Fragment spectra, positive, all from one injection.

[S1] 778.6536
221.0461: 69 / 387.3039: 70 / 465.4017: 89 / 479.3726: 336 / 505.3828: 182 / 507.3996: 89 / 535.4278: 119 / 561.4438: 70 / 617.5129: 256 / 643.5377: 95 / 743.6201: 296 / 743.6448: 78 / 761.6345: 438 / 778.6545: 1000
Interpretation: Ion formula probably C47H88NO7+. A better scan would help confirm this. (p = 0.69). Retention time: 490 s.
Peaks: m/z 387.3039 C29H39+; m/z 479.3726 C29H51O5+; m/z 617.5129 C39H69O5+; m/z 743.6201 C47H83O6+; m/z 743.6448 C47H85NO5+•; m/z 778.6545 precursor

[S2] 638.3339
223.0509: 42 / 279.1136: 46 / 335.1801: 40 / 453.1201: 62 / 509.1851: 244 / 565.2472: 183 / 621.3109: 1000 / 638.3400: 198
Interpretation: Ion formula probably C33H54NO7P2+. (p = 0.59). Retention time: 304 s.
Peaks: m/z 335.1801 C26H23+; m/z 453.1201 C21H27O7P2+; m/z 509.1851 C25H35O7P2+; m/z 565.2472 C29H43O7P2+; m/z 621.3109 C33H51O7P2+; m/z 638.3400 precursor
Possible structures for C33H50O7P2 [M+NH4]+ (probability): CC(C)(C)c1ccc(OP2OCC3(CO2)COP(=O)(Oc2ccc(C(C)(C)C)cc2C(C)(C)C)OC3)c(C(C)(C)C)c1 (0.39); not listed (0.61)

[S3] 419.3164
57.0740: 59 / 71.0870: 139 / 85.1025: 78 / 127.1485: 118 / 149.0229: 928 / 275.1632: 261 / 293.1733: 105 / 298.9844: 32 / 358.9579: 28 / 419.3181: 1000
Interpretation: Likely Diisononyl phthalate, CC(C)CCCCCCOC(=O)c1ccccc1C(=O)OCCCCCCC(C)C or a close isomer (C26H42O4, [M+H]+). Class: Benzene and substituted derivatives. (p = 0.88). Retention time: 297 s.
Peaks: m/z 127.1485 C9H19+; m/z 149.0229 C8H5O3+; m/z 275.1632 C17H23O3+; m/z 293.1733 C17H25O4+; m/z 419.3181 precursor
Possible structures for C26H42O4 [M+H]+ (probability): Diisononyl phthalate, CC(C)CCCCCCOC(=O)c1ccccc1C(=O)OCCCCCCC(C)C (0.44); Bis(3,5,5-trimethylhexyl) phthalate, CC(CCOC(=O)c1ccccc1C(=O)OCCC(C)CC(C)(C)C)CC(C)(C)C (0.08); not listed (0.48)

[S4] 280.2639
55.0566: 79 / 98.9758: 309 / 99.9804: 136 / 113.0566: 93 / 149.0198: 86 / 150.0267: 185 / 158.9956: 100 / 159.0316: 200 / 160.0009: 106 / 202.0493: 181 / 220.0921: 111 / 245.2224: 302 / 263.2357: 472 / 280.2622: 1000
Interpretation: The ion is C18H34NO+. Retention time: 127 s.

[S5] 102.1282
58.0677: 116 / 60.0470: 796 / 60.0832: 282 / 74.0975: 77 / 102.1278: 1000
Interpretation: Ion formula probably C6H16N+. Much of the strong signal is not assigned to this ion. Retention time: 693 s.

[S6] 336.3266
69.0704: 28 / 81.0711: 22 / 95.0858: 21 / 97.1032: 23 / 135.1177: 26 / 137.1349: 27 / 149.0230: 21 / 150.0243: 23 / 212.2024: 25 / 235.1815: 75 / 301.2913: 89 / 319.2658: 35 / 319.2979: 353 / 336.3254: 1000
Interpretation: Ion formula probably C22H42NO+. (p = 0.80). Retention time: 246 s.
Peaks: m/z 69.0704 C5H9+; m/z 95.0858 C7H11+; m/z 135.1177 C10H15+; m/z 319.2979 C22H39O+; m/z 336.3254 precursor

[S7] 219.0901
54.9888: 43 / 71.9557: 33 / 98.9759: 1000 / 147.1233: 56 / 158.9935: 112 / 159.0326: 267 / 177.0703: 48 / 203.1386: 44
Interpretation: Likely metal adduct ion. (p = 0.71). Retention time: 445 s.

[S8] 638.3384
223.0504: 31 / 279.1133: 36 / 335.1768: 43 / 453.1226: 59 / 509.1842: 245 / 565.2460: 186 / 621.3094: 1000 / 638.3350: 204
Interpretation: Ion formula probably C33H54NO7P2+. (p = 0.59). Retention time: 293 s.
Peaks: m/z 453.1226 C21H27O7P2+; m/z 509.1842 C25H35O7P2+; m/z 565.2460 C29H43O7P2+; m/z 621.3094 C33H51O7P2+; m/z 638.3350 precursor
Possible structures for C33H50O7P2 [M+NH4]+ (probability): CC(C)(C)c1ccc(OP2OCC3(CO2)COP(=O)(Oc2ccc(C(C)(C)C)cc2C(C)(C)C)OC3)c(C(C)(C)C)c1 (0.39); not listed (0.61)

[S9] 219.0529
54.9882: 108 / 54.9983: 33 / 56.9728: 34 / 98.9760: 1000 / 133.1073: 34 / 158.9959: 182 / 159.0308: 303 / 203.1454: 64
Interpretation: Likely metal adduct ion. (p = 0.60). Retention time: 73 s.

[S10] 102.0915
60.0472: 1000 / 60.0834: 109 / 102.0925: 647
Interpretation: Ion formula probably C5H12NO+. Much of the strong signal is not assigned to this ion. Retention time: 1075 s.

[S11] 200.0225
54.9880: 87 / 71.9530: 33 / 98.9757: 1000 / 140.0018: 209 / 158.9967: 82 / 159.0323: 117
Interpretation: Reads as calcium adduct ion (CaC6H10NO4+). (p = 0.80). Retention time: 1096 s.

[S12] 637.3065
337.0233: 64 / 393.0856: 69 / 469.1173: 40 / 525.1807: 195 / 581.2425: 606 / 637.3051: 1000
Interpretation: Ion formula probably C33H51O8P2+. This ion alone may not settle the call. (p = 0.72). Retention time: 154 s.
Peaks: m/z 393.0856 C15H23O8P2+; m/z 469.1173 C21H27O8P2+; m/z 525.1807 C25H35O8P2+; m/z 581.2425 C29H43O8P2+; m/z 637.3051 precursor

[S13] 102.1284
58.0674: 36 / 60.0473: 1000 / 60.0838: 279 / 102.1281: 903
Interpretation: Ion formula probably C6H16N+. Much of the strong signal is not assigned to this ion. Retention time: 463 s.

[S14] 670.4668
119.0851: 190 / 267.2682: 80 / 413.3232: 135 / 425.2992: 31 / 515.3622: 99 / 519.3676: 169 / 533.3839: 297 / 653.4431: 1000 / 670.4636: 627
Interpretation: Likely formula C40H60O7 ([M+NH4]+, ion C40H64NO7+). (p = 0.77). Retention time: 328 s.
Peaks: m/z 119.0851 C9H11+; m/z 267.2682 C18H35O+; m/z 413.3232 C24H45O5+; m/z 519.3676 C31H51O6+; m/z 533.3839 C32H53O6+; m/z 653.4431 C40H61O7+; m/z 670.4636 precursor
Possible structures for C40H60O7 [M+NH4]+ (probability): CCCCCCCCCCCCCCCCCC(=O)OCC(O)C1OC(c2ccc(C)cc2)OC2COC(c3ccc(C)cc3)OC21 (0.30); CCCCCCCCCCCCCCCCCC(=O)OCC(O)C1OC(c2ccc(C)c(C)c2)OC2COC(c3ccccc3)OC21 (in silico) (0.03); CCCCCCCCCCCCCCCC(=O)OCC(O)C1OC(c2ccc(CC)cc2)OC2COC(c3ccc(CC)cc3)OC21 (in silico) (0.03); not listed (0.64)

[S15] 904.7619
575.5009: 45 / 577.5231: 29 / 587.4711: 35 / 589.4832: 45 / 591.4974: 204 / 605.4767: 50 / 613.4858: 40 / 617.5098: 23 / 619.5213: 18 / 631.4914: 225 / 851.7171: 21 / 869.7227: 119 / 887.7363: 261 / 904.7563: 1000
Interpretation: Ion formula probably C55H102NO8+. Retention time: 518 s.
Peaks: m/z 575.5009 C37H67O4+; m/z 589.4832 C37H65O5+; m/z 591.4974 C37H67O5+; m/z 605.4767 C37H65O6+; m/z 617.5098 C39H69O5+; m/z 631.4914 C39H67O6+; m/z 851.7171 C55H95O6+; m/z 869.7227 C55H97O7+; m/z 887.7363 C55H99O8+; m/z 904.7563 precursor

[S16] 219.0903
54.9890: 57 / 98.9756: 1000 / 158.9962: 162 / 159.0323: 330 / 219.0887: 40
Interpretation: Likely metal adduct ion. (p = 0.71). Retention time: 1082 s.

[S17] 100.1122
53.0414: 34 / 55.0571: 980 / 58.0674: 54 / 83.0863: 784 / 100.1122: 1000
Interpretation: The ion is C6H14N+. Retention time: 1072 s.

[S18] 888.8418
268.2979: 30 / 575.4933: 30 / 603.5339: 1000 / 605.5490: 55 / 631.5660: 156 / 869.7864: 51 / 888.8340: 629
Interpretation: Ion formula probably C57H110NO5+. Retention time: 673 s.
Peaks: m/z 603.5339 C39H71O4+; m/z 605.5490 C39H73O4+; m/z 631.5660 C41H75O4+; m/z 888.8340 precursor

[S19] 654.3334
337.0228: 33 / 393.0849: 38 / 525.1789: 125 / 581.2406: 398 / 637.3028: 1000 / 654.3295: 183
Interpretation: Ion formula probably C33H54NO8P2+. (p = 0.51). Retention time: 155 s.
Peaks: m/z 525.1789 C25H35O8P2+; m/z 581.2406 C29H43O8P2+; m/z 637.3028 C33H51O8P2+; m/z 654.3295 precursor
Possible structures for C33H50O8P2 [M+NH4]+ (probability): CC(C)(C)c1ccc(OP2(=O)OCC3(CO2)COP(=O)(Oc2ccc(C(C)(C)C)cc2C(C)(C)C)OC3)c(C(C)(C)C)c1 (0.38); not listed (0.62)

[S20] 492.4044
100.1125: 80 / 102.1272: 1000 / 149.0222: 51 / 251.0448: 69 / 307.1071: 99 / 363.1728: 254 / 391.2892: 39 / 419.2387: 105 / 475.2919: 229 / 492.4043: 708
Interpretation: Fragments with one fitting formula: 102.1272 C6H16N+, 100.1125 C6H14N+. Candidate ion formulas, none certain: C30H54NO4+ (score 0.18, explains 39%). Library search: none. Retention time: 222 s.

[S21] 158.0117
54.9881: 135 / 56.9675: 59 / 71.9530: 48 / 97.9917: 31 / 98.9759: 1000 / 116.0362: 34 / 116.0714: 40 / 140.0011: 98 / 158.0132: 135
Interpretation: Likely inorganic or metal-containing ion. (p = 0.80). Retention time: 1101 s.

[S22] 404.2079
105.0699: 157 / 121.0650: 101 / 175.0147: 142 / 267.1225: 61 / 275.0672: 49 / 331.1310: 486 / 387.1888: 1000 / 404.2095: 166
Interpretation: Ion formula probably C22H30NO6+. Much of the strong signal is not assigned to this ion. Retention time: 38 s.

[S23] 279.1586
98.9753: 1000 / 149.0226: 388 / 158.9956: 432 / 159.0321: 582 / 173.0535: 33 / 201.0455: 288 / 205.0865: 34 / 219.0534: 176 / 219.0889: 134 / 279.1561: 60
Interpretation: Reads as calcium adduct ion (CaC10H27N2O4+). (p = 0.73). Retention time: 18 s.

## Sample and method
Species: Homo sapiens
Material: plasma
Data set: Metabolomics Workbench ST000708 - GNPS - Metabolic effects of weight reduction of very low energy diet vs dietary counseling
